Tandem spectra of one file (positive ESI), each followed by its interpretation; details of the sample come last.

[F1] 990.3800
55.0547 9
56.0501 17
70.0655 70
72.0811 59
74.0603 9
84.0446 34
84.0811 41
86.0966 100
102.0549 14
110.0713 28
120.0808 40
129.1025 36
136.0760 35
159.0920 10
Small ions: 159.0920 C10H11N2+, 136.0760 C8H10NO+, 129.1025 C6H13N2O+, 120.0808 C8H10N+, 110.0713 C5H8N3+, 102.0549 C4H8NO2+, 86.0966 C5H12N+, 84.0811 C5H10N+, 84.0446 C4H6NO+, 74.0603 C3H8NO+, 72.0811 C4H10N+, 70.0655 C4H8N+, 56.0501 C3H6N+, 55.0547 C4H7+. Often a marker: 136.0760 (tyrosine immonium), 120.0808 (phenylalanine immonium), 110.0713 (histidine immonium); isomers are possible. No formula scored well. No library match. Eluted at 5.5 min.

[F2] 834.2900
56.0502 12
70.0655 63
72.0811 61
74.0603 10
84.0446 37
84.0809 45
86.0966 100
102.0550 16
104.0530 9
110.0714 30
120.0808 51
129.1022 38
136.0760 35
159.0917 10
Small ions: 159.0917 C10H11N2+, 136.0760 C8H10NO+, 129.1022 C6H13N2O+, 120.0808 C8H10N+, 110.0714 C5H8N3+, 102.0550 C4H8NO2+, 86.0966 C5H12N+, 84.0809 C5H10N+, 84.0446 C4H6NO+, 74.0603 C3H8NO+, 72.0811 C4H10N+, 70.0655 C4H8N+, 56.0502 C3H6N+. Often a marker: 136.0760 (tyrosine immonium), 120.0808 (phenylalanine immonium), 110.0714 (histidine immonium); isomers are possible. No formula scored well. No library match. Eluted at 5.6 min.

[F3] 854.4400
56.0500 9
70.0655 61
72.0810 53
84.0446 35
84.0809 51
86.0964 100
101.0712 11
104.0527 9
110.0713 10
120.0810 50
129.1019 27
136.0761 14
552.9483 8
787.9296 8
Small ions: 136.0761 C8H10NO+, 120.0810 C8H10N+, 110.0713 C5H8N3+, 101.0712 C4H9N2O+, 86.0964 C5H12N+, 84.0809 C5H10N+, 84.0446 C4H6NO+, 72.0810 C4H10N+, 70.0655 C4H8N+, 56.0500 C3H6N+. Often a marker: 120.0810 (phenylalanine immonium), 86.0964 (leucine or isoleucine immonium), 84.0809 (lysine or pipecolate immonium); isomers are possible. No formula scored well. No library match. Eluted at 6.5 min.

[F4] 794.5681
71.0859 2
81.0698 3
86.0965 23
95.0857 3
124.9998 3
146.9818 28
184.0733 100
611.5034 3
Tentative composition C45H81NO8P+. Eluted at 8.3 min.
Fragment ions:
  86.0965: C5H12N+
  184.0733: C5H15NO4P+

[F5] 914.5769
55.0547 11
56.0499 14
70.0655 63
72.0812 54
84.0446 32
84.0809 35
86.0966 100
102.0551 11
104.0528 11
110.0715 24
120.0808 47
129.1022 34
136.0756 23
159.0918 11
Small ions: 159.0918 C10H11N2+, 136.0756 C8H10NO+, 129.1022 C6H13N2O+, 120.0808 C8H10N+, 102.0551 C4H8NO2+, 86.0966 C5H12N+, 84.0809 C5H10N+, 84.0446 C4H6NO+, 72.0812 C4H10N+, 70.0655 C4H8N+, 56.0499 C3H6N+, 55.0547 C4H7+. Often a marker: 136.0756 (tyrosine immonium), 120.0808 (phenylalanine immonium), 86.0966 (leucine or isoleucine immonium); isomers are possible. No formula scored well. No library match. Eluted at 5.7 min.

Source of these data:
Organism: Mus musculus
Instrument: Q Exactive
Sample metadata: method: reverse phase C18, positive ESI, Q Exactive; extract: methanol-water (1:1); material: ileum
Title: ABX 3D Mouse Plates 1-16
